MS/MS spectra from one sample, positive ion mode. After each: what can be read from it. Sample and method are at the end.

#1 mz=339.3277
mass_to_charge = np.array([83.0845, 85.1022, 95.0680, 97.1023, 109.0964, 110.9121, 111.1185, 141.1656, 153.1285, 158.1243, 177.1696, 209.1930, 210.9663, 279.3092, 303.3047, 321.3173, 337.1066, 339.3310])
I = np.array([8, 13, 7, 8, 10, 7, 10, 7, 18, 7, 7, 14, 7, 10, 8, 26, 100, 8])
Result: Ion formula probably C22H43O2+. Much of the strong signal is not assigned to this ion. Eluted at 7.4 min.

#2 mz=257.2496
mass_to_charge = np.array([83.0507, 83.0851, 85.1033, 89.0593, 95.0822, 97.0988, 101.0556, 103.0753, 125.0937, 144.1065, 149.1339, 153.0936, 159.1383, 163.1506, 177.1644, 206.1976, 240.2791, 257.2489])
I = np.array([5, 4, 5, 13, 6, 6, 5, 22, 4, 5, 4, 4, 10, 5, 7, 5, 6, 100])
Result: C16H33O2+; most likely C16H32O2 as [M+H]+. No structure assigned. Eluted at 7.4 min.

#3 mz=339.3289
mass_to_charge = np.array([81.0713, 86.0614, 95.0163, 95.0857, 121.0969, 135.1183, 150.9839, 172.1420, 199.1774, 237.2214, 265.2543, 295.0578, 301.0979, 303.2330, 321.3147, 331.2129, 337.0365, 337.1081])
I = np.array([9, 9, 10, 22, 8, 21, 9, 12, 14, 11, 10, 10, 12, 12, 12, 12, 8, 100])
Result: The ion is C22H43O2+. A better scan would help confirm this. Much of the strong signal is not assigned to this ion. Eluted at 7.5 min.

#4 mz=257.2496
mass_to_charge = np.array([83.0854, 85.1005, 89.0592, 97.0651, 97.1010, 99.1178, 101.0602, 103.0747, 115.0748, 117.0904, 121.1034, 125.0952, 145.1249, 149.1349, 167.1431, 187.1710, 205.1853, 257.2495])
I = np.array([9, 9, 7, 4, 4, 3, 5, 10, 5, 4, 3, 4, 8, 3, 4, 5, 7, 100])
label = ["C6H11+ loss of C10H22O2", "C6H13+ loss of C10H20O2", "", "C6H9O+ loss of C10H24O", "C7H13+ loss of C9H20O2", "C7H15+ loss of C9H18O2", "C5H9O2+ loss of C11H24", "C5H11O2+ loss of C11H22", "C6H11O2+ loss of C10H22", "C6H13O2+ loss of C10H20", "", "C8H13O+ loss of C8H20O", "", "", "", "", "", "C16H33O2+ (precursor)"]
Result: Ion formula probably C16H33O2+. Class: Fatty Acyls. (p = 0.85). Eluted at 7.5 min.
Candidates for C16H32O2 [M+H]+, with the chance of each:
Methyl pentadecanoate, CCCCCCCCCCCCCCC(=O)OC (0.30)
something else (0.70)

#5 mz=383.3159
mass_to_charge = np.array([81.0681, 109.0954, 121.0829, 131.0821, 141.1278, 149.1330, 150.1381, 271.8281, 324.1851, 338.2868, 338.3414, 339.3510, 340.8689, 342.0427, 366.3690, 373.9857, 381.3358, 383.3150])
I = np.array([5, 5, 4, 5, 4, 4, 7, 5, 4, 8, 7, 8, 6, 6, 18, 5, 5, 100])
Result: Small ions: 149.1330 C11H17+. Eluted at 7.6 min.

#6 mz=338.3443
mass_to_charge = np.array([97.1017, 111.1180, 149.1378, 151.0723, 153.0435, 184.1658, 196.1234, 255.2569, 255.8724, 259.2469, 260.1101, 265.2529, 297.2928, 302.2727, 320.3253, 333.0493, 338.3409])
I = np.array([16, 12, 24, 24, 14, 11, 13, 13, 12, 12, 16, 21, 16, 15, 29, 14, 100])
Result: Ion formula probably C22H44NO+. A better scan would help confirm this. Eluted at 7.6 min.

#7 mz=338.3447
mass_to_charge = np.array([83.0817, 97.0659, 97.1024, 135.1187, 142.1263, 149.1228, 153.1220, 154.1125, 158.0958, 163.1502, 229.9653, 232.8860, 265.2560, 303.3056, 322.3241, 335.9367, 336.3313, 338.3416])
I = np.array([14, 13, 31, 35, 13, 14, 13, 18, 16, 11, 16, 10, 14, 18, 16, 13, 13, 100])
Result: Ion formula probably C22H44NO+. A better scan would help confirm this. Eluted at 7.6 min.

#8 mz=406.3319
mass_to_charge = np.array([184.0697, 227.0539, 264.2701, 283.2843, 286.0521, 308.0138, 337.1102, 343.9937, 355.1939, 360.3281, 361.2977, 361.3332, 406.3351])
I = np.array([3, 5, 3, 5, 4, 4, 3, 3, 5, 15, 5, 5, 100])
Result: The ion is C25H44NO3+. Eluted at 7.6 min.

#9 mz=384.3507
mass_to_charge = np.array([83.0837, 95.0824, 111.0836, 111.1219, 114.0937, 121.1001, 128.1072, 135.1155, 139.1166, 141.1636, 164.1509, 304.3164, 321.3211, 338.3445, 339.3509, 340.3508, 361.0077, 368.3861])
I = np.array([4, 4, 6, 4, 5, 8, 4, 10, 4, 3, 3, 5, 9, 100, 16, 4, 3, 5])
label = ["", "", "", "", "", "C9H13+", "C7H14NO+", "", "", "", "", "", "", "C22H44NO+ loss of CH2O2", "", "", "", ""]
Result: The ion is C23H46NO3+. A better scan would help confirm this. (p = 0.96). Eluted at 7.6 min.

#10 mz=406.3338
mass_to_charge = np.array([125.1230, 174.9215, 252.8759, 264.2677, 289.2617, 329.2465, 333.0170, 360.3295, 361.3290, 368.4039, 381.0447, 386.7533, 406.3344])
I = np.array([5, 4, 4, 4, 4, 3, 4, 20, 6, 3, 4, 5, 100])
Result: The ion is C25H44NO3+. A better scan would help confirm this. Eluted at 7.6 min.

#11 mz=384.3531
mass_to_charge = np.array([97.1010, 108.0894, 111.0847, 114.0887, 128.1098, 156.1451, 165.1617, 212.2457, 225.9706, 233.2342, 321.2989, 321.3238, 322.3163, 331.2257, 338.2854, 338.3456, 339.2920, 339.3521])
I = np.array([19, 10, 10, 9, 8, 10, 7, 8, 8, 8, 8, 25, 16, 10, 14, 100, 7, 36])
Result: Losses from the precursor: CH2O2 to 338.3456. Small ions: 97.1010 C7H13+. Eluted at 7.6 min.

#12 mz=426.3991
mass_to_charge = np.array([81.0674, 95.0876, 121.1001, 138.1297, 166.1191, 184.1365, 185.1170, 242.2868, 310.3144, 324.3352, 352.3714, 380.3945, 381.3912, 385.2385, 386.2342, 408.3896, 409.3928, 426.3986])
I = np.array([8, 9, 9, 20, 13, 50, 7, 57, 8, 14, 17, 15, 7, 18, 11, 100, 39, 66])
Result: Losses from the precursor: H2O to 408.3896, CH2O2 to 380.3945. Eluted at 7.7 min.

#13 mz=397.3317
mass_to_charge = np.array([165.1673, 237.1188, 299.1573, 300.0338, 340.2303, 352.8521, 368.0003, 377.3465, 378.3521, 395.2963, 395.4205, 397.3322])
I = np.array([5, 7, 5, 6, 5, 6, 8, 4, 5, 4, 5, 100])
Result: Ion formula probably C24H45O4+. This ion alone may not settle the call. Eluted at 7.9 min.

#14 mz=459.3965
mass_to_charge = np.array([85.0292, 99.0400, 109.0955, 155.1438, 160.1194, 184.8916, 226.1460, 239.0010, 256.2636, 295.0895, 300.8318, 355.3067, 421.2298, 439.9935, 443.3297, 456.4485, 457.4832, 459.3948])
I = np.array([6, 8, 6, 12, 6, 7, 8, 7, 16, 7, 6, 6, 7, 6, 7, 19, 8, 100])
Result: Small ions: 155.1438 C10H19O+, 85.0292 C4H5O2+. Eluted at 8.0 min.

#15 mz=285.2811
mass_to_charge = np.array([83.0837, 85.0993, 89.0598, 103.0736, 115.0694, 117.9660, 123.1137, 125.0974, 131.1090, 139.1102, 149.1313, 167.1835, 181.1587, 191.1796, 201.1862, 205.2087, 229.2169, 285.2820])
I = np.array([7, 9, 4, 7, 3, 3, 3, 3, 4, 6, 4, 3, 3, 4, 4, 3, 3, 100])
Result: Losses from the precursor: C4H8 to 229.2169. Small ions: 89.0598 C4H9O2+. Eluted at 8.0 min.

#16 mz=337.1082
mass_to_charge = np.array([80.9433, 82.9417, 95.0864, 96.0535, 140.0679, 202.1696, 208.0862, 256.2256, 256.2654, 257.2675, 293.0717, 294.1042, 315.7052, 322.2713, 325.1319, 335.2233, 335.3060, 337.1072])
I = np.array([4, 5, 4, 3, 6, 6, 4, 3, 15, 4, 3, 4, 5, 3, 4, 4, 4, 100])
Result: Losses from the precursor: HNCO to 294.1042. Small ions: 95.0864 C7H11+. Eluted at 8.1 min.

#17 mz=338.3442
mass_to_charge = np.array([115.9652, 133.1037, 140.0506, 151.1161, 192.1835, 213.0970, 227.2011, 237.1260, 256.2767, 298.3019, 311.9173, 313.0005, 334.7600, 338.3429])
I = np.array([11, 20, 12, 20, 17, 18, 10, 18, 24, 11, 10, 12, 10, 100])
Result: Ion formula probably C22H44NO+. A better scan would help confirm this. Eluted at 8.1 min.

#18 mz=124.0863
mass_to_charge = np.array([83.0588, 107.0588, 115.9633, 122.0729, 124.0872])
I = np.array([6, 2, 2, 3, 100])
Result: The ion is C6H10N3+. A better scan would help confirm this. Eluted at 8.1 min.

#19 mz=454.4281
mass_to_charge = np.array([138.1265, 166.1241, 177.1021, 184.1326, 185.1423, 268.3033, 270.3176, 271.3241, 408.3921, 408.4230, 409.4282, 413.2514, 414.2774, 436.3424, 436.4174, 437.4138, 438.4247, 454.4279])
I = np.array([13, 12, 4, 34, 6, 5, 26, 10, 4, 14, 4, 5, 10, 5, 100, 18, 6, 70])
label = ["C9H16N+", "", "", "C10H18NO2+", "", "", "C18H40N+ loss of C10H16O3", "", "", "C27H54NO+ loss of CH2O2", "", "", "", "", "C28H54NO2+ loss of H2O", "", "", "C28H56NO3+ (precursor)"]
Result: Tentatively 10-(octadecylamino)-10-oxodecanoic acid, CCCCCCCCCCCCCCCCCCNC(=O)CCCCCCCCC(=O)O or a related isomer (C28H55NO3, [M+H]+). Class: Fatty Acyls. (p = 0.65). Eluted at 8.2 min.
Candidates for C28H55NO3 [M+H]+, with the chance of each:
10-(octadecylamino)-10-oxodecanoic acid, CCCCCCCCCCCCCCCCCCNC(=O)CCCCCCCCC(=O)O (0.65)
something else (0.35)

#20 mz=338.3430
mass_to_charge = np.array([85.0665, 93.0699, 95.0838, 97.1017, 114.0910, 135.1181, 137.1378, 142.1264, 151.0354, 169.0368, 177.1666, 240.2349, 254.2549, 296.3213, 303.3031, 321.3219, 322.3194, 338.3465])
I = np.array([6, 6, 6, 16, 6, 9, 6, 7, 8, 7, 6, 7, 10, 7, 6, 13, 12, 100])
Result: Small ions: 135.1181 C10H15+, 97.1017 C7H13+, 93.0699 C7H9+. Eluted at 8.2 min.

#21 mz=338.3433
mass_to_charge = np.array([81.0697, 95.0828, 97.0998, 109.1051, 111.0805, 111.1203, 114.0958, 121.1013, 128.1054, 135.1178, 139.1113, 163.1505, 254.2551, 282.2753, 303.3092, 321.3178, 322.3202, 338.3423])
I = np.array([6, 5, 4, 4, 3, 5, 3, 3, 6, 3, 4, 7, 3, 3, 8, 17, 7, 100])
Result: C22H44NO+; most likely C22H43NO as [M+H]+. No structure assigned. Eluted at 8.3 min.

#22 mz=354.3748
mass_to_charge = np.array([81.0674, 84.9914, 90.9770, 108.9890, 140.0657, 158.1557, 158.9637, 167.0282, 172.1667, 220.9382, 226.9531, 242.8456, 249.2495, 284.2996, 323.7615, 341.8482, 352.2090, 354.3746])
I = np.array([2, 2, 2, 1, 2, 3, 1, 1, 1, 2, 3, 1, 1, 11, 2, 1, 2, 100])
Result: Ion formula probably C23H48NO+. A better scan would help confirm this. Eluted at 8.5 min.

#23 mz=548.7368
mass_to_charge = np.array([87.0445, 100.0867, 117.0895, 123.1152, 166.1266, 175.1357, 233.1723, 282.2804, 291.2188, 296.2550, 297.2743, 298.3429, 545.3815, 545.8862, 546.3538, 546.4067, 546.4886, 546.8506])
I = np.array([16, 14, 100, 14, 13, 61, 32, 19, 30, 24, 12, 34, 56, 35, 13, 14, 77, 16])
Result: Small ions: 87.0445 C4H7O2+. Eluted at 8.6 min.

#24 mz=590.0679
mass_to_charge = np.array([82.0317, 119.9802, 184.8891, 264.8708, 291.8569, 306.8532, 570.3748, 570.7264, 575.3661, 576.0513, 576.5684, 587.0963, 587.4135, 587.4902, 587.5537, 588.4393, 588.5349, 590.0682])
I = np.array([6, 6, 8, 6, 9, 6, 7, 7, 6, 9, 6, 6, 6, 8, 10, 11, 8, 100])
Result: Reads as inorganic or metal-containing ion. A better scan would help confirm this. (p = 0.73). Eluted at 8.7 min.

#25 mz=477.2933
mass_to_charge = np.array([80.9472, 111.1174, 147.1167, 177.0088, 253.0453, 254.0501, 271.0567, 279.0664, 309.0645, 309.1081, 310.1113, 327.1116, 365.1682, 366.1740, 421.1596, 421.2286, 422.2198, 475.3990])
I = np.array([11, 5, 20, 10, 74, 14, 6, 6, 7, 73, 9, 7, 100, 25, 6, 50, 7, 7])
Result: Losses from the precursor: C4H8 to 421.2286. Small ions: 147.1167 C11H15+, 111.1174 C8H15+. Eluted at 8.7 min.

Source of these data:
Instrument: impact
Method: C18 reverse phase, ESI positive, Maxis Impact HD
Run type: blank
Dataset: Malawi Legume Study
Keywords: Stool, metabolomics
MassIVE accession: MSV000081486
